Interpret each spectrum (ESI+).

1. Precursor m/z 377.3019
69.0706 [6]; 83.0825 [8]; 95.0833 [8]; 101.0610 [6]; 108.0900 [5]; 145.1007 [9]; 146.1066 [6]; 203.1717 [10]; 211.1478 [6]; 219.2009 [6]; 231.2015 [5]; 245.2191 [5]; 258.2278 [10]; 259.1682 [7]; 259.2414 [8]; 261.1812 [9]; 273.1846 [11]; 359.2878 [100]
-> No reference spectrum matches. No confident formula. Precursor loses H2O to 359.2878. Small ions: 145.1007 C11H13+. Elutes at 2.6 min.

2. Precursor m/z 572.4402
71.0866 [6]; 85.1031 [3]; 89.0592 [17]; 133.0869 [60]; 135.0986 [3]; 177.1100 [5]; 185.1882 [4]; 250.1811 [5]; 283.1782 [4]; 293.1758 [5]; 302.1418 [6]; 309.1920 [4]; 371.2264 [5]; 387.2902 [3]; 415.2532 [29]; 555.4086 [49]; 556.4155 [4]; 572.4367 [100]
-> Ion C28H62NO10+, likely [M+NH4]+ of C28H58O10; structure open. This scan alone may not settle the call. (p = 0.93). Elutes at 3.1 min.
Candidates for C28H58O10 [M+NH4]+, with the chance of each: CCCCCCCCCCOCCOCCOCCOCCOCCOCCOCCOCCOCCO (0.48); other (0.52)
Peak formulas, by exact mass: 89.0592 C4H9O2+; 371.2264 C16H35O9+; 415.2532 C18H39O10+; 555.4086 C28H59O10+ (loss of NH3); 572.4367 precursor

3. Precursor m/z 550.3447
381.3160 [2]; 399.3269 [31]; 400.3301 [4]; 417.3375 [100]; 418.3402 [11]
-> Likely 5b-Cyprinol sulfate, CC(CCCC(CO)COS(=O)(=O)O)C1CCC2C3C(O)CC4CC(O)CCC4(C)C3CC(O)C12C or a close isomer (C27H48O8S, [M+NH4]+). (p = 0.85). Elutes at 2.2 min.
Candidates for C27H48O8S [M+NH4]+, with the chance of each: 5b-Cyprinol sulfate, CC(CCCC(CO)COS(=O)(=O)O)C1CCC2C3C(O)CC4CC(O)CCC4(C)C3CC(O)C12C (0.38); CC(C)C(O)CCC(C)C1CC(OS(=O)(=O)O)C2C3CC(O)C4(O)CC(O)CCC4(C)C3CCC12C (0.05); other (0.57)
Peak formulas, by exact mass: 399.3269 C24H47O2S+; 417.3375 C24H49O3S+

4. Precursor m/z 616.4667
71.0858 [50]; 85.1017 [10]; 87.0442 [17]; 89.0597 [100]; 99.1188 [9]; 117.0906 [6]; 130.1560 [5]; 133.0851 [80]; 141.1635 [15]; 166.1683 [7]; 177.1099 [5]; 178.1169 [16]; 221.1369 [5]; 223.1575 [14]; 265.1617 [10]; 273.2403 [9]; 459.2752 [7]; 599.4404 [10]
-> Tentatively CCCCCCCCCCOCCOCCOCCOCCOCCOCCOCCOCCOCCOCCO or a related isomer (C30H62O11, [M+NH4]+). (p = 0.52). Elutes at 3.1 min.
Candidates for C30H62O11 [M+NH4]+, with the chance of each: CCCCCCCCCCOCCOCCOCCOCCOCCOCCOCCOCCOCCOCCO (0.27); other (0.73)
Peak formulas, by exact mass: 71.0858 C5H11+; 85.1017 C6H13+; 87.0442 C4H7O2+; 89.0597 C4H9O2+; 117.0906 C6H13O2+; 133.0851 C6H13O3+; 141.1635 C10H21+; 221.1369 C10H21O5+

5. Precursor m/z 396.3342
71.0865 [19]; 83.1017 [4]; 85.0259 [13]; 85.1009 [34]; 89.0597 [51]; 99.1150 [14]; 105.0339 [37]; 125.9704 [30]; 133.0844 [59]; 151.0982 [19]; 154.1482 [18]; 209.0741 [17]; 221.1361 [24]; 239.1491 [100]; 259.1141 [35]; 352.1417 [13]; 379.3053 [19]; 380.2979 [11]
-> Ion C20H46NO6+, likely [M+NH4]+ of C20H42O6; structure open. (p = 0.75). Elutes at 3.0 min.
Candidates for C20H42O6 [M+NH4]+, with the chance of each: 2-[2-[2-[2-(2-decoxyethoxy)ethoxy]ethoxy]ethoxy]ethanol, CCCCCCCCCCOCCOCCOCCOCCOCCO (0.39); CC(C)CCCCCCCOCCOCCOCCOCCOCCO (0.10); other (0.51)
Peak formulas, by exact mass: 85.1009 C6H13+; 89.0597 C4H9O2+; 105.0339 C7H5O+; 151.0982 C9H13NO+•; 239.1491 C10H23O6+; 379.3053 C20H43O6+ (loss of NH3)

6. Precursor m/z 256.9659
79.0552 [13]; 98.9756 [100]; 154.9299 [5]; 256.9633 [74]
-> Likely inorganic or metal-containing ion. This scan alone may not settle the call. (p = 0.78). Elutes at 2.0 min.

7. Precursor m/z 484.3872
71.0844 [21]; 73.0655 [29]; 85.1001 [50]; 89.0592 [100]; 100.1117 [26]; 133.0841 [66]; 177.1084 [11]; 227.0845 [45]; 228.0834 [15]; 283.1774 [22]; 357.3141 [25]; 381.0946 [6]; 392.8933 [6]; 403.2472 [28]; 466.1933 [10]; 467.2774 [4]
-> Composition C24H54NO8+; not identified further. Class: Organooxygen compounds. This scan alone may not settle the call. (p = 0.98). Elutes at 3.0 min.
Peak formulas, by exact mass: 71.0844 C5H11+; 73.0655 C4H9O+; 85.1001 C6H13+; 89.0592 C4H9O2+

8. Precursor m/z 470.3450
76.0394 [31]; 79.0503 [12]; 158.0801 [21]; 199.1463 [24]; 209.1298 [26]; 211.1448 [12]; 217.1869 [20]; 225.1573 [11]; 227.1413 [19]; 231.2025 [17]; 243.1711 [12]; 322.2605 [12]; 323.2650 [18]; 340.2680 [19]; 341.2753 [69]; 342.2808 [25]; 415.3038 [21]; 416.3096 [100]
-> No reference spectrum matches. No confident formula. Precursor loses 3 H2O to 416.3096. Small ions: 76.0394 C2H6NO2+. Elutes at 1.5 min.

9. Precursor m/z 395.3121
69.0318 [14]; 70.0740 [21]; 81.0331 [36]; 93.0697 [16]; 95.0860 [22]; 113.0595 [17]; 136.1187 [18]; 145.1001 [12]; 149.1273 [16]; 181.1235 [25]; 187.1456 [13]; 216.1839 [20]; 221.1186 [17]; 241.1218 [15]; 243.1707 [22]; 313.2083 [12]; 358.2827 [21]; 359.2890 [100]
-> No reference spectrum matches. No confident formula. Small ions: 113.0595 C6H9O2+, 93.0697 C7H9+, 81.0331 C5H5O+. Elutes at 2.6 min.

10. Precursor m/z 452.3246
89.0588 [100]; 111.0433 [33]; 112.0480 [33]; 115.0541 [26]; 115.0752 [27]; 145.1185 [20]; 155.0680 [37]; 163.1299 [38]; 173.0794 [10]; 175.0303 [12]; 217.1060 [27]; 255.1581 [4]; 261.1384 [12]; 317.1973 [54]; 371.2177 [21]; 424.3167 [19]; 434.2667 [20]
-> Likely Bis[2-(2-butoxyethoxy)ethyl] hexandioate, CCCCOCCOCCOC(=O)CCCCC(=O)OCCOCCOCCCC or a close isomer (C22H42O8, [M+NH4]+). Some main peaks are unassigned, so the spectrum may be mixed. Elutes at 2.9 min.

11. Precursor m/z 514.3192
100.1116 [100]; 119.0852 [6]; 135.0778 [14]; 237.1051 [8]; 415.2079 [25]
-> Best ion formula, uncertain: C30H44NO6+. This scan alone may not settle the call. (p = 0.79). Elutes at 2.8 min.
Peak formulas, by exact mass: 100.1116 C6H14N+; 119.0852 C9H11+

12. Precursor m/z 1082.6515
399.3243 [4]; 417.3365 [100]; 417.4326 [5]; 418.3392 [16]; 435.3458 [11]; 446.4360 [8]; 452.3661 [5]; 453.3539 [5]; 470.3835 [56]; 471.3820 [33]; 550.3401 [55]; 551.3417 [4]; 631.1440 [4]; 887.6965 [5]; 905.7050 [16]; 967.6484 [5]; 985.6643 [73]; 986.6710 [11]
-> Likely 5b-Cyprinol sulfate, CC(CCCC(CO)COS(=O)(=O)O)C1CCC2C3C(O)CC4CC(O)CCC4(C)C3CC(O)C12C or a close isomer (C27H48O8S, [2M+NH4]+). Class: Steroids and steroid derivatives. Another ion of the same compound would help confirm this. (p = 0.76). Elutes at 2.1 min.
Peak formulas, by exact mass: 417.3365 C27H45O3+; 435.3458 C27H47O4+; 446.4360 C30H56NO+; 453.3539 C31H49S+; 471.3820 C31H51O3+; 887.6965 C51H99O9S+; 985.6643 C54H97O13S+ (loss of H3NO3S); 986.6710 C54H98O13S+•

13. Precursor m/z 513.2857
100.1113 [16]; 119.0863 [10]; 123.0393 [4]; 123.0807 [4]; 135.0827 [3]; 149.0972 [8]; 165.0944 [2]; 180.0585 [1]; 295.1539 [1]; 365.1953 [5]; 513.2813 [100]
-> Composition C28H42NaO7+; not identified further. Another ion of the same compound would help confirm this. Elutes at 2.8 min.

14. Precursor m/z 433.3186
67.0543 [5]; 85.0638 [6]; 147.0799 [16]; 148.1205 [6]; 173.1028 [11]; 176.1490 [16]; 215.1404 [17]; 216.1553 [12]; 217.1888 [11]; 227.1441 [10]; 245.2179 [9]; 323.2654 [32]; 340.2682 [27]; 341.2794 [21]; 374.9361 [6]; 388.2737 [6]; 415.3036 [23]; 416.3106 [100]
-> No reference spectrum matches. No confident formula. Precursor loses H2O to 415.3036. Small ions: 173.1028 C6H13N4O2+, 67.0543 C5H7+. Elutes at 1.5 min.

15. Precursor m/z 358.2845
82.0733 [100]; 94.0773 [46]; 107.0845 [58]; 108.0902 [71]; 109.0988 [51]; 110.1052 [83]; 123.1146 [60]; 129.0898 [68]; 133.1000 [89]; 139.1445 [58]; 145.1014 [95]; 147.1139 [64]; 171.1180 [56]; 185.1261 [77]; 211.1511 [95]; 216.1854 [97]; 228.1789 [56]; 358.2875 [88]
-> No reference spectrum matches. No confident formula. Small ions: 145.1014 C11H13+. Elutes at 2.7 min.

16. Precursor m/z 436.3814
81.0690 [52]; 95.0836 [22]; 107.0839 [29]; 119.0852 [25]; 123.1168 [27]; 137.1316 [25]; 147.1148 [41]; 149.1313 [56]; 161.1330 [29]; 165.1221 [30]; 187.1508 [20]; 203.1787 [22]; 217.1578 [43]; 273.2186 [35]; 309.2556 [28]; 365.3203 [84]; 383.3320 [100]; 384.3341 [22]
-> Ion C27H50NO3+, likely [M+NH4]+ of C27H46O3; structure open. Elutes at 2.7 min.

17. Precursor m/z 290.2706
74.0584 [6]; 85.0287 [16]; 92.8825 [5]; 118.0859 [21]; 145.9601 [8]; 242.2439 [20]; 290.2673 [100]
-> Best ion formula, uncertain: C16H36NO3+. Elutes at 2.9 min.

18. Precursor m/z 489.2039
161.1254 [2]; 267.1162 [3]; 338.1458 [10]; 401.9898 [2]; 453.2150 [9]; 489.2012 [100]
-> Best ion formula, uncertain: C25H35ClNaO6+. Another ion of the same compound would help confirm this. Elutes at 2.8 min.

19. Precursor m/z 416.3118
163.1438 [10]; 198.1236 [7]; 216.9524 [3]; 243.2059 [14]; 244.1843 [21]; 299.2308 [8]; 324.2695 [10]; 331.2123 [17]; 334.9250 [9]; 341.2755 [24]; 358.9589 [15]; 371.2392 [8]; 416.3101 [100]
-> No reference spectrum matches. No confident formula. Precursor loses C2H5NO2 to 341.2755. Small ions: 163.1438 C7H19N2O2+. Elutes at 1.5 min.

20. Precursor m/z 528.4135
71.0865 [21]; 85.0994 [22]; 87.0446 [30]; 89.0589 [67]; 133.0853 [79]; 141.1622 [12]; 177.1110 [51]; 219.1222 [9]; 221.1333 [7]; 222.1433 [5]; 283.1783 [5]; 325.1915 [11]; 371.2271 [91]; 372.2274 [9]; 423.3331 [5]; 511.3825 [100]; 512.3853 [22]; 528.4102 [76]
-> Tentatively CCCCCCCCCCOCCOCCOCCOCCOCCOCCOCCOCCO or a related isomer (C26H54O9, [M+NH4]+). (p = 0.59). Elutes at 3.0 min.
Candidates for C26H54O9 [M+NH4]+, with the chance of each: CCCCCCCCCCOCCOCCOCCOCCOCCOCCOCCOCCO (0.59); CC(C)CCCCCCCOCCOCCOCCOCCOCCOCCOCCOCCO (0.04); other (0.37)
Peak formulas, by exact mass: 87.0446 C4H7O2+; 89.0589 C4H9O2+; 133.0853 C6H13O3+; 177.1110 C8H17O4+; 219.1222 C10H19O5+; 371.2271 C16H35O9+; 511.3825 C26H55O9+ (loss of NH3); 528.4102 precursor

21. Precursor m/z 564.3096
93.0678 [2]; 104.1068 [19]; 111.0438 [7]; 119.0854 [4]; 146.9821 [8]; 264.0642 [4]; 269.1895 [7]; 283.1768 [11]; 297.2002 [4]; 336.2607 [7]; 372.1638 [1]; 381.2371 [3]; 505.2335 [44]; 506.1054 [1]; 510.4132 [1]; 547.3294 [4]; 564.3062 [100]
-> Best ion formula, uncertain: C28H48NNaO7P+. (p = 0.71). Elutes at 3.1 min.
Peak formulas, by exact mass: 104.1068 C5H14NO+; 111.0438 C6H7O2+; 119.0854 C9H11+; 146.9821 C2H5NaO4P+; 269.1895 C19H25O+; 283.1768 C15H25NO4+•; 564.3062 precursor

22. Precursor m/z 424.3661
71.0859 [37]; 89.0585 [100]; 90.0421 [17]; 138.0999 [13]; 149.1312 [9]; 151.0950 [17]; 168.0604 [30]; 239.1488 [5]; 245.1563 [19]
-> Tentatively Laureth-5, CCCCCCCCCCCCOCCOCCOCCOCCOCCO or a related isomer (C22H46O6, [M+NH4]+). Class: Organooxygen compounds. (p = 0.51). Elutes at 3.1 min.
Candidates for C22H46O6 [M+NH4]+, with the chance of each: Laureth-5, CCCCCCCCCCCCOCCOCCOCCOCCOCCO (0.51); CCCCCCCOCCOCCOCCOCCOCCOCCCCC (0.07); other (0.42)
Peak formulas, by exact mass: 71.0859 C5H11+; 149.1312 C11H17+; 239.1488 C10H23O6+

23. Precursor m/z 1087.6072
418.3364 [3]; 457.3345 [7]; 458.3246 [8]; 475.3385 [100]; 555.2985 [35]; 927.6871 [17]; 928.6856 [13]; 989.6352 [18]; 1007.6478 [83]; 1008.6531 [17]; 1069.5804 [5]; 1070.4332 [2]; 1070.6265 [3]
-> Likely 5b-Cyprinol sulfate, CC(CCCC(CO)COS(=O)(=O)O)C1CCC2C3C(O)CC4CC(O)CCC4(C)C3CC(O)C12C or a close isomer (C27H48O8S, [2M+Na]+). Another ion of the same compound would help confirm this. (p = 0.77). Elutes at 2.2 min.
Peak formulas, by exact mass: 457.3345 C26H49O4S+; 928.6856 C52H96O13+•; 989.6352 C54H94NaO12S+ (loss of H2O4S); 1007.6478 C54H96NaO13S+ (loss of SO3)

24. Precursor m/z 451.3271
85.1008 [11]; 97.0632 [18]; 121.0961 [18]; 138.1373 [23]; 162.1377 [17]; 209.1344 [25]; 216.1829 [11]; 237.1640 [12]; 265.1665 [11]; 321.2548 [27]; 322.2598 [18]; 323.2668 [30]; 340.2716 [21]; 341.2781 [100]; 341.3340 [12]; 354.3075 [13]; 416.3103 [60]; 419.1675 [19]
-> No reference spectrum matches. No confident formula. Small ions: 85.1008 C6H13+. Elutes at 1.7 min.

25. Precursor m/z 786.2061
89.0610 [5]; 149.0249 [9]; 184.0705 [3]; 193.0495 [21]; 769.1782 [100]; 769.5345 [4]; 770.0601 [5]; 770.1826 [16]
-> Best ion formula, uncertain: C40H36NO16+. Elutes at 2.9 min.

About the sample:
MS platform: 6560 Q-TOF LC/MS
Study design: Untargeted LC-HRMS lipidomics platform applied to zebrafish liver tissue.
Run type: pooled QC
Study: Lipidomics of zebrafish liver tissues
Tags: lipidomics
